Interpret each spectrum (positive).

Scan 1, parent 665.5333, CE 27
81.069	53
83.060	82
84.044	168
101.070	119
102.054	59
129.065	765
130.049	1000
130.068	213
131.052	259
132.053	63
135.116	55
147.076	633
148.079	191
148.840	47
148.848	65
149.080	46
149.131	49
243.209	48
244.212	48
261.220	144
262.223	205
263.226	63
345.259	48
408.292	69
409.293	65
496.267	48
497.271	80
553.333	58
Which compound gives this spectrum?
Small ions: 135.116 C10H15+, 130.049 C5H8NO3+, 102.054 C4H8NO2+, 101.070 C4H9N2O+, 84.044 C4H6NO+, 83.060 C4H7N2+, 81.069 C6H9+. No formula scored well. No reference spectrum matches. tR 581 s.

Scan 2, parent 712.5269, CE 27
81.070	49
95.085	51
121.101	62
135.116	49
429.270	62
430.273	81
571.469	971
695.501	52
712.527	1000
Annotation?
C41H72N2NaO6+; most likely C41H72N2O6 as [M+Na]+. No structure assigned. The selected precursor is its M+1 isotope peak. Estimated probability 0.81. The spectrum may be mixed. tR 584 s.

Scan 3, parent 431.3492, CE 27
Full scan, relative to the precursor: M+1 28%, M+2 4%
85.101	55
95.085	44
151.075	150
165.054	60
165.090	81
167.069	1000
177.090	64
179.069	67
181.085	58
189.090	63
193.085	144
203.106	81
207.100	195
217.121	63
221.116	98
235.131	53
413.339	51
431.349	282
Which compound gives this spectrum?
C28H47O3+; most likely C28H46O3 as [M+H]+. No structure assigned. Likely class: Prenol lipids. Estimated probability 0.76. tR 588 s.
Candidates for C28H46O3 [M+H]+, with the chance of each: CC(=CCC1=C(O)C(C)=C(C)C(=O)C1=O)CCCC(C)CCCC(C)CCCC(C)C, p=0.25; CC1=C(C)C2=C(CCC(C)(CCCC(C)CCCC(C)CCCC(C)C)O2)C(=O)C1=O, p=0.19; 2-hexadecyl-2,7,8-trimethyl-3,4-dihydrochromene-5,6-dione, CCCCCCCCCCCCCCCCC1(C)CCC2=C(O1)C(C)=C(C)C(=O)C2=O, p=0.03; none of these, p=0.53
Peak formulas, by exact mass: 431.349: C28H47O3+ (precursor); 413.339: C28H45O2+ (H2O lost); 235.131: C14H19O3+; 221.116: C13H17O3+; 217.121: C14H17O2+; 207.100: C12H15O3+; 203.106: C13H15O2+; 193.085: C11H13O3+; 189.090: C12H13O2+; 181.085: C10H13O3+; 179.069: C10H11O3+; 177.090: C11H13O2+; 167.069: C9H11O3+; 165.090: C10H13O2+; 165.054: C9H9O3+; 151.075: C9H11O2+; 95.085: C7H11+; 85.101: C6H13+

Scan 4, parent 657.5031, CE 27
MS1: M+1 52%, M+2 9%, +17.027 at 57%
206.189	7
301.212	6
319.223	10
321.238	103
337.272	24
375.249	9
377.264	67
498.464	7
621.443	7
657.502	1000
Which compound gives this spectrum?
C39H70NaO6+; most likely C39H70O6 as [M+Na]+. No structure assigned. Estimated probability 0.73. tR 585 s.
Peak formulas, by exact mass: 657.502: C39H70NaO6+ (precursor); 301.212: C18H30NaO2+

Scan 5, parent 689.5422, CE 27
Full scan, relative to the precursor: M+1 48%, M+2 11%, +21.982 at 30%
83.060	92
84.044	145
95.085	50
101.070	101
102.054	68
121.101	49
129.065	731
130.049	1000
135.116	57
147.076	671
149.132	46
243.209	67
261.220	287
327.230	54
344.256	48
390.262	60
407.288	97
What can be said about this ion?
C41H73N2O6+; most likely C41H72N2O6 as [M+H]+. No structure assigned. Likely class: Carboxylic acids and derivatives. Estimated probability 0.89. tR 589 s.
Candidates for C41H72N2O6 [M+H]+, with the chance of each: CCCCCCCCC=CCCCCCCCC(=O)OC(C)CCCC=CCC=CCCCCCCCC(=O)NC(CCC(N)=O)C(=O)O (in silico), p=0.07; CCCCCC=CCC=CC(CCCCCCC(=O)NC(CCC(N)=O)C(=O)O)OC(=O)CCCCCCCC=CCCCCCCCC (in silico), p=0.05; none of these, p=0.88
Peak formulas, by exact mass: 407.288: C23H39N2O4+; 390.262: C23H36NO4+; 344.256: C22H34NO2+; 327.230: C22H31O2+; 261.220: C18H29O+; 243.209: C18H27+; 149.132: C11H17+; 147.076: C5H11N2O3+; 135.116: C10H15+; 130.049: C5H8NO3+; 129.065: C5H9N2O2+; 121.101: C9H13+; 102.054: C4H8NO2+; 101.070: C4H9N2O+; 95.085: C7H11+; 84.044: C4H6NO+; 83.060: C4H7N2+

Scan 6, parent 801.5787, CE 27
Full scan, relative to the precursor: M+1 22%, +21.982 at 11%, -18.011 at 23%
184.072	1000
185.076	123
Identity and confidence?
Ion formula probably C44H83NO9P+. Likely class: Glycerophospholipids. The selected precursor is its M+1 isotope peak. Estimated probability 0.87. tR 574 s.

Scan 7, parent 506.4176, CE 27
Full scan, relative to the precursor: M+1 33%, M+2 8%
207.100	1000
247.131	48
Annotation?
C31H56NO4+; most likely C31H52O4 as [M+NH4]+. No structure assigned. Likely class: Prenol lipids. A better scan would help confirm this. Estimated probability 0.92. tR 579 s.
Candidates for C31H52O4 [M+NH4]+, with the chance of each: CC(=O)Oc1c(C)c(C)c2c(c1C)CCC(C)(CC(O)CC(C)CCCC(C)CCCC(C)C)O2 (in silico), p=0.14; none of these, p=0.86
Peak formulas, by exact mass: 247.131: C15H19O3+; 207.100: C12H15O3+

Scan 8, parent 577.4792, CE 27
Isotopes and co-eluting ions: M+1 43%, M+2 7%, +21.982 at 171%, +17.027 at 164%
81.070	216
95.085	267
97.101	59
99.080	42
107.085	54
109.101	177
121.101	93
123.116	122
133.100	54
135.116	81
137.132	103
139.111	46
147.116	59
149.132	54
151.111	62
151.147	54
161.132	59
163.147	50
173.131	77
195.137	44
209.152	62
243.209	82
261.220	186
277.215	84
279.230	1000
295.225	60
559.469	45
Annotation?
Ion formula probably C36H65O5+. Estimated probability 0.90. tR 572 s.
Peak formulas, by exact mass: 559.469: C36H63O4+ (H2O lost); 295.225: C18H31O3+; 279.230: C18H31O2+; 277.215: C18H29O2+; 261.220: C18H29O+; 243.209: C18H27+; 209.152: C13H21O2+; 195.137: C12H19O2+; 173.131: C13H17+; 163.147: C12H19+; 161.132: C12H17+; 151.147: C11H19+; 151.111: C10H15O+; 149.132: C11H17+; 147.116: C11H15+; 139.111: C9H15O+; 137.132: C10H17+; 135.116: C10H15+; 133.100: C10H13+; 123.116: C9H15+; 121.101: C9H13+; 109.101: C8H13+; 107.085: C8H11+; 99.080: C6H11O+; 97.101: C7H13+; 95.085: C7H11+; 81.070: C6H9+

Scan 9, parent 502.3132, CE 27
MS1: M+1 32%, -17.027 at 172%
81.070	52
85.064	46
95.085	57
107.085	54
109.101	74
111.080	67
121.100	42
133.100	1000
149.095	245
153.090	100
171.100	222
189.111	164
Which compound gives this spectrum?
Likely CCCc1ccc(C2OC(C(O)CO)C3OC(c4ccc(CCC)cc4)OC(CCC)C3O2)cc1 (C29H40O6, [M+NH4]+). Likely class: Benzene and substituted derivatives. Estimated probability 0.78. tR 590 s.
Candidates for C29H40O6 [M+NH4]+, with the chance of each: CCCc1ccc(C2OC(C(O)CO)C3OC(c4ccc(CCC)cc4)OC(CCC)C3O2)cc1, p=0.78; none of these, p=0.22
Peak formulas, by exact mass: 189.111: C9H17O4+; 171.100: C9H15O3+; 153.090: C9H13O2+; 149.095: C10H13O+; 133.100: C10H13+; 121.100: C9H13+ from *c1ccc(CCC)cc1; 111.080: C7H11O+; 109.101: C8H13+; 107.085: C8H11+; 95.085: C7H11+; 85.064: C5H9O+; 81.070: C6H9+

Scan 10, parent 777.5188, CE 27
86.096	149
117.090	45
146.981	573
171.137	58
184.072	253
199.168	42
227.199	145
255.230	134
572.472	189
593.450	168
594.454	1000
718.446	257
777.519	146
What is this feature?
Probably PC 34:4, C42H76NO8P, as [M+Na]+. The selected precursor is its M+1 isotope peak. Estimated probability 0.72. The spectrum may be mixed. tR 585 s.

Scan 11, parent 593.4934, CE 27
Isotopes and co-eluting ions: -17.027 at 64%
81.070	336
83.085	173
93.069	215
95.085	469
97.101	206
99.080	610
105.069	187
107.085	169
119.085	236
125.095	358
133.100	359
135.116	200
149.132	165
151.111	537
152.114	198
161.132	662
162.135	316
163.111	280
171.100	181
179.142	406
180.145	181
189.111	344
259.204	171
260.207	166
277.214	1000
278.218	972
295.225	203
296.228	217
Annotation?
Small ions: 161.132 C12H17+, 149.132 C11H17+, 135.116 C10H15+, 133.100 C10H13+, 119.085 C9H11+, 107.085 C8H11+, 105.069 C8H9+, 97.101 C7H13+, 95.085 C7H11+, 93.069 C7H9+, 83.085 C6H11+, 81.070 C6H9+. No formula scored well. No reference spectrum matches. tR 590 s.

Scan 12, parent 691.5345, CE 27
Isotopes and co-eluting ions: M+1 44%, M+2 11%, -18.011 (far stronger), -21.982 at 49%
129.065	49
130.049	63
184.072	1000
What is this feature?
C37H76N2O7P+; most likely C37H75N2O7P as [M+H]+. No structure assigned. Estimated probability 0.74. tR 571 s.
Peak formulas, by exact mass: 184.072: C5H15NO4P+; 130.049: C5H8NO3+; 129.065: C5H9N2O2+

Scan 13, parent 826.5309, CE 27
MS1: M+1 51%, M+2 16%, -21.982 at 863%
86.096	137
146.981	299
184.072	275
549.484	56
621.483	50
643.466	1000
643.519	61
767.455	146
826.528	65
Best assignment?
C46H78NNaO8P+; most likely C46H78NO8P as [M+Na]+. No structure assigned. Likely class: Glycerophospholipids. Estimated probability 0.86. tR 588 s.
Peak formulas, by exact mass: 826.528: C46H78NNaO8P+ (precursor); 767.455: C43H69NaO8P+ (C3H9N lost); 146.981: C2H5NaO4P+; 86.096: C5H12N+

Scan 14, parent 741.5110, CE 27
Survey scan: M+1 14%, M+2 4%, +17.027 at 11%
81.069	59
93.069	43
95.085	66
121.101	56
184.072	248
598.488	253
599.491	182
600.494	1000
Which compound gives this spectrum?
Small ions: 121.101 C9H13+, 95.085 C7H11+, 81.069 C6H9+. No formula scored well. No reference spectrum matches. tR 590 s.

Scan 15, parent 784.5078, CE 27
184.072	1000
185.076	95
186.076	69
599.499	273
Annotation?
Ion formula probably C40H76NNaO10P+. This ion alone may not settle the call. Estimated probability 0.88. The spectrum may be mixed. tR 588 s.

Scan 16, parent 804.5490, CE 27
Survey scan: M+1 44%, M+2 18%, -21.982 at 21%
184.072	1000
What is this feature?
Lipid PC 38:7 (C46H78NO8P, [M+H]+); chains and positions are not fixed. A better scan would help confirm this. Estimated probability 0.92. tR 582 s.
Peak formulas, by exact mass: 184.072: C5H15NO4P+

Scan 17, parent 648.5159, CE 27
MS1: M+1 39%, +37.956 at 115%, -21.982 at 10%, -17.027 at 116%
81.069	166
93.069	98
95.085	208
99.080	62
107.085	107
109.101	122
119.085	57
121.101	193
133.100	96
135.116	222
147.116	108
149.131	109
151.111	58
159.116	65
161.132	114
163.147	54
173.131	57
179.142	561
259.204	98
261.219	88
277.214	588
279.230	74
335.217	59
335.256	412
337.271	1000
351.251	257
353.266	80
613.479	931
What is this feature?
Ion formula probably C39H70NO6+. tR 573 s.
Peak formulas, by exact mass: 613.479: C39H65O5+ (H2O + NH3 lost); 353.266: C21H37O4+; 351.251: C21H35O4+; 337.271: C21H37O3+; 335.256: C21H35O3+; 335.217: C20H31O4+; 279.230: C18H31O2+; 277.214: C18H29O2+; 261.219: C18H29O+; 259.204: C18H27O+; 179.142: C12H19O+; 173.131: C13H17+; 163.147: C12H19+; 161.132: C12H17+; 159.116: C12H15+; 151.111: C10H15O+; 149.131: C11H17+; 147.116: C11H15+; 135.116: C10H15+; 133.100: C10H13+; 121.101: C9H13+; 119.085: C9H11+; 109.101: C8H13+; 107.085: C8H11+; 99.080: C6H11O+; 95.085: C7H11+; 93.069: C7H9+; 81.069: C6H9+

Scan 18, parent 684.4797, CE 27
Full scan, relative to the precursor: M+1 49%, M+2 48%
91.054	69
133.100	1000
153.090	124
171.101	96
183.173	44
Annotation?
Small ions: 133.100 C10H13+, 91.054 C7H7+. Formula candidates: C34H71NO10P+ 0.20; C41H66NO7+ 0.11. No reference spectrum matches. tR 579 s.

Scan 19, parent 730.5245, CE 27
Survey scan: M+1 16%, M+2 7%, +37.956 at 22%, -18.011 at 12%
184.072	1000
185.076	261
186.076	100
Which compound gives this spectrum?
A weak lead: PC 32:3, C40H74NO8P, [M+H]+. The selected precursor is its M+2 isotope peak. Estimated probability 0.59. tR 577 s.

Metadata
Organism: Helicoverpa armigera
Instrument: Thermo Fusion Tribrid Orbitrap
Method: positive mode
Treatment: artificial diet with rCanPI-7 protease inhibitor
Time: mid response (12-24 h)
Material: whole larvae
Medium: artificial diet
Run details: sample source: Mid
Study: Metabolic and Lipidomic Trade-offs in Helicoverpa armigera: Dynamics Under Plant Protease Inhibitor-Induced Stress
